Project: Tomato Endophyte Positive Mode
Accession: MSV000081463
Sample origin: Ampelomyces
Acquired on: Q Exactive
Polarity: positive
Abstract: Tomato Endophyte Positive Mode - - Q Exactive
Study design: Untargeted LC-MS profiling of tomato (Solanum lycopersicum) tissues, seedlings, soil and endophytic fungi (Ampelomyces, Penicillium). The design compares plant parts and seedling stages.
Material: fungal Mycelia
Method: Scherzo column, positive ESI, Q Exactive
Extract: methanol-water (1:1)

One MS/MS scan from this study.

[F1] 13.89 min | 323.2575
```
79.054   394 (C6H7+)
81.034   381 (C5H5O+)
81.070   590 (C6H9+)
83.086   439 (C6H11+)
91.054   465 (C7H7+)
93.070   558 (C7H9+)
95.049   324 (C6H7O+)
95.086   450 (C7H11+)
105.070   587 (C8H9+)
107.085   329 (C8H11+)
109.101   282 (C8H13+)
119.086   426 (C9H11+)
133.101   579 (C10H13+)
147.117   713 (C11H15+)
161.133   364 (C12H17+)
165.127   501 (C11H17O+)
209.079   306
231.211   999 (C17H27+ loss of C3H8O3)
235.131   280
259.205   246 (C18H27O+ loss of C2H8O2)
265.104   381
277.216   980 (C18H29O2+ loss of C2H6O)
```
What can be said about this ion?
Tentatively the lipid FA 18:3;O ethyl ester (C20H34O3, [M+H]+).
